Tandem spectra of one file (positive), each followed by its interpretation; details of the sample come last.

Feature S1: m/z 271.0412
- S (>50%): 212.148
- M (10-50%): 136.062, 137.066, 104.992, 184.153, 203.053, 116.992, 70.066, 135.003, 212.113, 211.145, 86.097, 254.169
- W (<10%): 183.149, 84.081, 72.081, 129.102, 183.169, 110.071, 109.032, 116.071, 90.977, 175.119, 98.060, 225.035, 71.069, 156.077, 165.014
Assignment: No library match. Formula: undetermined. Fragments with one fitting formula: 70.066 C4H8N+. Commonly read as 70.066 (proline immonium), though other structures fit. RT 0.6 min.

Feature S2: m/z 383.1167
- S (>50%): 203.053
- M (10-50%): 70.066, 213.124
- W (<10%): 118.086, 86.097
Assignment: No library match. Formula: undetermined. Mass differences fit C6H12O6 to 203.053. Fragments with one fitting formula: 118.086 C5H12NO2+, 70.066 C4H8N+. Commonly read as 70.066 (proline immonium), though other structures fit. RT 0.6 min.

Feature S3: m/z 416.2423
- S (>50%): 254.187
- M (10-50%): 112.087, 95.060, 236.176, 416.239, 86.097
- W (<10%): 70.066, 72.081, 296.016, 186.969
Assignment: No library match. Formula: undetermined. Fragments with one fitting formula: 112.087 C5H10N3+, 95.060 C5H7N2+, 86.097 C5H12N+, 72.081 C4H10N+, 70.066 C4H8N+. RT 0.7 min.

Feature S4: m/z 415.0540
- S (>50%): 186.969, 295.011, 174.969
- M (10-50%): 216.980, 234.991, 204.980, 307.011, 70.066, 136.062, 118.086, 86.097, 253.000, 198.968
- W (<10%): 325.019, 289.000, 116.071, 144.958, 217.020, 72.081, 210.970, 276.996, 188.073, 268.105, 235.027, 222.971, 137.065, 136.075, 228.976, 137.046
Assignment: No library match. Formula: undetermined. Mass differences fit C6H10O5 to 253.000, C6H12O6 to 234.991. Fragments with one fitting formula: 136.062 C5H6N5+, 118.086 C5H12NO2+, 116.071 C5H10NO2+, 86.097 C5H12N+, 72.081 C4H10N+, 70.066 C4H8N+. RT 0.7 min.

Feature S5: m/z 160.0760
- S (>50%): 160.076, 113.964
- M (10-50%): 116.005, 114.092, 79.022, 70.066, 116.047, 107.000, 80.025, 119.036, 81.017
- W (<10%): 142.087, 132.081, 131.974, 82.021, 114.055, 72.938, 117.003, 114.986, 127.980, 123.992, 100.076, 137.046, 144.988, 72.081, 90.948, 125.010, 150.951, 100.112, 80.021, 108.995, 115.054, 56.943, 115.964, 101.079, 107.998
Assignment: Best ion formula, uncertain: C10H10NO+. May be an in-source fragment. RT 0.7 min.

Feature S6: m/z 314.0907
- S (>50%): 136.062 [C5H6N5+ protonated adenine]
- M (10-50%): 97.029 [C5H5O2+], 314.090 [C11H16N5O4S+ (precursor)]
- W (<10%): 296.081 [C11H14N5O3S+ (H2O lost)], 143.016 [C6H7O2S+]
Assignment: [M+H]+ of C11H15N5O4S, probably 5'-Deoxy-5'-(methylsulfinyl)adenosine, C[S+]([O-])CC1OC(n2cnc3c(N)ncnc32)C(O)C1O. Likely class: 5'-deoxyribonucleosides. RT 0.9 min.
Candidates for C11H15N5O4S [M+H]+, with the chance of each: 5'-Deoxy-5'-(methylsulfinyl)adenosine, C[S+]([O-])CC1OC(n2cnc3c(N)ncnc32)C(O)C1O (72%); not listed (28%)

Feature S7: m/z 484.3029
- S (>50%): 484.303 [C24H42N3O7+ (precursor)]
- M (10-50%): 110.072 [C5H8N3+], 156.077 [C6H10N3O2+], 438.296 [C23H40N3O5+ (CH2O2 lost)]
- W (<10%): 391.153, 93.070 [C7H9+]
Assignment: C24H42N3O7+; most likely C24H41N3O7 as [M+H]+. No structure assigned. RT 5.9 min.
Candidates for C24H41N3O7 [M+H]+, with the chance of each: CC(CCCCCCCCCC(=O)NC(Cc1cnc[nH]1)C(=O)O)OC1OC(C)C(O)CC1O (in silico) (11%); not listed (89%)

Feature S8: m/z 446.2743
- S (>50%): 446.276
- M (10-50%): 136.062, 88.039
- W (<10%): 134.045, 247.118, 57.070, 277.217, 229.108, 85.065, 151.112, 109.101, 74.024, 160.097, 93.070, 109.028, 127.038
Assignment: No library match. Formula: undetermined. Fragments with one fitting formula: 160.097 C7H14NO3+, 151.112 C10H15O+, 136.062 C5H6N5+, 109.101 C8H13+, 109.028 C6H5O2+, 93.070 C7H9+, 88.039 C3H6NO2+, 85.065 C5H9O+, 74.024 C2H4NO2+, 57.070 C4H9+. Commonly read as 136.062 (protonated adenine), though other structures fit. RT 6.7 min.

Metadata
Mass spectrometer: Q Exactive
Run details: material: Tomato; method: reverse phase C18, positive ESI, Q Exactive; extract: methanol-water 1:1
Dataset: Burger ingredients common human diet
